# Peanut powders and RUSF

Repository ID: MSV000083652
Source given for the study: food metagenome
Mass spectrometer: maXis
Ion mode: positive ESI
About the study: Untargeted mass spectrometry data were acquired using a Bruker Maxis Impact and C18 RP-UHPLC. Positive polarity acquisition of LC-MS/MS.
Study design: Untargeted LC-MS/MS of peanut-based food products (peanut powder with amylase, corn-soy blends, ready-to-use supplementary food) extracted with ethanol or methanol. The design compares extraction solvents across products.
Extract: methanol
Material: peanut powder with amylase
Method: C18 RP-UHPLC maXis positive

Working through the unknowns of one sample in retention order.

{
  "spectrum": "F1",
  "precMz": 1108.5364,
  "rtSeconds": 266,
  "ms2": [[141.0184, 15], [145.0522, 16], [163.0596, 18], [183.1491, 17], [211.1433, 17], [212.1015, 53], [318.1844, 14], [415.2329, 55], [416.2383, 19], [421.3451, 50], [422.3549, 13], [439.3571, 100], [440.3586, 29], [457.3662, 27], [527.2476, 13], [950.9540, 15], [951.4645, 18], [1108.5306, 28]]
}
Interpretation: No confident formula. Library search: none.

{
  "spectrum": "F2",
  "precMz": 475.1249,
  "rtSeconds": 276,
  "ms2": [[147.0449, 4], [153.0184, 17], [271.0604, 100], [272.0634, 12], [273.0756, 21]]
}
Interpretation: Likely Apigenin 7-O-(6''-O-acetylglucoside), CC(=O)OCC1OC(Oc2cc(O)c3c(=O)cc(-c4ccc(O)cc4)oc3c2)C(O)C(O)C1O or a close isomer (C23H22O11, [M+H]+). Estimated probability 0.72.
Fragment ions: 147.0449: C9H7O2+; 153.0184: C7H5O4+; 271.0604: C15H11O5+; 273.0756: C15H13O5+

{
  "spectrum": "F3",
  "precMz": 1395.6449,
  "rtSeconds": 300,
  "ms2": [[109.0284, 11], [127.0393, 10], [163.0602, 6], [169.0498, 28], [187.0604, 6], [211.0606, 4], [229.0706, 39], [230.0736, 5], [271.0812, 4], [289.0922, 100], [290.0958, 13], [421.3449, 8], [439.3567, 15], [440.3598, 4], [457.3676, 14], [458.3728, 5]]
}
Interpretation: By mass alone: 127.0393 C6H7O3+, 109.0284 C6H5O2+. No confident formula. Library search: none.

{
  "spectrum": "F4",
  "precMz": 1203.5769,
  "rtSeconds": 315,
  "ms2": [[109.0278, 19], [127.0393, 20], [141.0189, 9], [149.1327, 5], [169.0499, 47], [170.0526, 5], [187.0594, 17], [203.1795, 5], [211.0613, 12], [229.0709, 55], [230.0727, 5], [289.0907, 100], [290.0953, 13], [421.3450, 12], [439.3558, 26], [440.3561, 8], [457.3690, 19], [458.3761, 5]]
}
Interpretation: Composition C58H91O26+; not identified further. Estimated probability 0.99.
Fragment ions: 109.0278: C6H5O2+; 127.0393: C6H7O3+; 141.0189: C6H5O4+; 149.1327: C11H17+; 169.0499: C8H9O4+; 203.1795: C15H23+; 211.0613: C10H11O5+; 229.0709: C10H13O6+; 457.3690: C30H49O3+

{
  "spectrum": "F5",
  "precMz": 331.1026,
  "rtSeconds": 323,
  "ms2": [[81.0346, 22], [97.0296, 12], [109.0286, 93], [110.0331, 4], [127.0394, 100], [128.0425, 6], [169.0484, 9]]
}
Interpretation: By mass alone: 127.0394 C6H7O3+, 109.0286 C6H5O2+. No confident formula. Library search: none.

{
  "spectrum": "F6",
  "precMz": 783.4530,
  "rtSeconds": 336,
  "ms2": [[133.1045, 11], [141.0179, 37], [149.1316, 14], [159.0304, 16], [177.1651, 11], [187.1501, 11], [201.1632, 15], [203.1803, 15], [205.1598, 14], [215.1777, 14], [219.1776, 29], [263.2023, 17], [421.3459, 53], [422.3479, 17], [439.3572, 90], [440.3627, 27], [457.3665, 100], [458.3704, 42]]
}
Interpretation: Ion C41H67O14+, likely [M+H]+ of C41H66O14; structure open.

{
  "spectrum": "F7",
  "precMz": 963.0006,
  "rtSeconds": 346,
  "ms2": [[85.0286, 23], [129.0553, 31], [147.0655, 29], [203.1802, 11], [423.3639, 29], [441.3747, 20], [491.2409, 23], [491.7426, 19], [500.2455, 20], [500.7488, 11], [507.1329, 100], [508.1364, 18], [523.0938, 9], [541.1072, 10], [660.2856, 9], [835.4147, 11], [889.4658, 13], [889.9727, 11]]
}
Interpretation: By mass alone: 147.0655 C6H11O4+, 129.0553 C6H9O3+, 85.0286 C4H5O2+. No confident formula. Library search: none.

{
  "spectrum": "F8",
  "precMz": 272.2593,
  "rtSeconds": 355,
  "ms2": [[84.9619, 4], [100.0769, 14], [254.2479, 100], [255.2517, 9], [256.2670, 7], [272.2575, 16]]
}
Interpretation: Mass differences fit H2O to 254.2479. Candidate ion formulas, none certain: C16H34NO2+, score 0.90. If right, neutral C16H33NO2, [M+H]+. Under C16H34NO2+: assigned ions: 254.2479 C16H32NO+, 100.0769 C5H10NO+. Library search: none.

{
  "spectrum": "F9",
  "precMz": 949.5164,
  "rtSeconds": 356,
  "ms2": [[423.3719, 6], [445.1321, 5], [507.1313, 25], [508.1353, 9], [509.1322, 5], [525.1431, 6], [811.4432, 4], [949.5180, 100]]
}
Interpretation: [M+Na]+ of C48H78O17; a weak lead is CC1OC(OC2C(OC3C(OC4CCC5(C)C(CCC6(C)C5CC=C5C7CC(C)(C)CC(O)C7(C)CCC56C)C4(C)C)OC(C(=O)O)C(O)C3O)OC(CO)C(O)C2O)C(O)C(O)C1O or something close to it. Estimated probability 0.66.
Fragment ions: 445.1321: C17H26NaO12+; 507.1313: C27H23O10+; 525.1431: C18H30NaO16+; 949.5180: C48H78NaO17+ precursor

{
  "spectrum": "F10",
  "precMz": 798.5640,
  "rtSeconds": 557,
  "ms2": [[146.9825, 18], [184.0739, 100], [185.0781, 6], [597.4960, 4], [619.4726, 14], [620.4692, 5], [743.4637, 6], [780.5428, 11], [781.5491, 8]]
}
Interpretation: Ion C44H81NO9P+, likely [M+H]+ of C44H80NO9P; structure open. Likely class: Glycerophospholipids. Estimated probability 0.80.
Fragment ions: 184.0739: C5H15NO4P+

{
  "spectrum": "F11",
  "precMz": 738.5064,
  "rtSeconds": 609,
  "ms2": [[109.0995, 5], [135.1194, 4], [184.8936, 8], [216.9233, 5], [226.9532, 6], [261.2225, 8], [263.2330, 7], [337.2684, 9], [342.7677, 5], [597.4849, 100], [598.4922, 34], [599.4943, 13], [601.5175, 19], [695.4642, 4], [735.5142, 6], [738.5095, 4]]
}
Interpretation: Composition C41H73NO8P+; not identified further. This scan alone may not settle the call.

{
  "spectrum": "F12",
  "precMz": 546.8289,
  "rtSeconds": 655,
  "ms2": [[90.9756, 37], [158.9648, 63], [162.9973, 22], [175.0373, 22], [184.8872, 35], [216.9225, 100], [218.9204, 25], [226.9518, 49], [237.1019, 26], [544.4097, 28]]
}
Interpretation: Likely inorganic or metal-containing ion. Estimated probability 0.65.

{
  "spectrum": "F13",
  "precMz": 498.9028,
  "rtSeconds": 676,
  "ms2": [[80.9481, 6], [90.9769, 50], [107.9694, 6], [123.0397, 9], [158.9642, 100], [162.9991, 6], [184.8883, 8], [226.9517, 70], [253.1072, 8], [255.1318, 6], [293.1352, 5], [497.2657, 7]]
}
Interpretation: Reads as salt cluster ion (C7H3O10F6Na6+). Estimated probability 0.96.

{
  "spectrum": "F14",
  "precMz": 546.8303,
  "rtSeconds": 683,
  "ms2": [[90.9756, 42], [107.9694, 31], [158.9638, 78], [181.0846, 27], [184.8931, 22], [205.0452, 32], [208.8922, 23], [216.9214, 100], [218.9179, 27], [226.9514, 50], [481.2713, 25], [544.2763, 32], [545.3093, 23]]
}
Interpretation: Likely inorganic or metal-containing ion. Estimated probability 0.65.

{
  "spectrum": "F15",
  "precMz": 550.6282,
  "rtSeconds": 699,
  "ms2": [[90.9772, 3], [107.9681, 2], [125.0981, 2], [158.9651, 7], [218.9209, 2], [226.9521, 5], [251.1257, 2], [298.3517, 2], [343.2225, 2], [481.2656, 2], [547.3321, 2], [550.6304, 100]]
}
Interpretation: Likely inorganic or metal-containing ion. Estimated probability 0.80.

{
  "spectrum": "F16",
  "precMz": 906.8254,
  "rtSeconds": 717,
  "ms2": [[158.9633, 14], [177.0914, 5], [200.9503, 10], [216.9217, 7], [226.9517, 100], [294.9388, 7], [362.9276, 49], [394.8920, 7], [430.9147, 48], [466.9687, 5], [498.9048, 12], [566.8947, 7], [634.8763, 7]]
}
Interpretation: Reads as salt cluster ion (C13H13O26Na14+). Estimated probability 0.90.
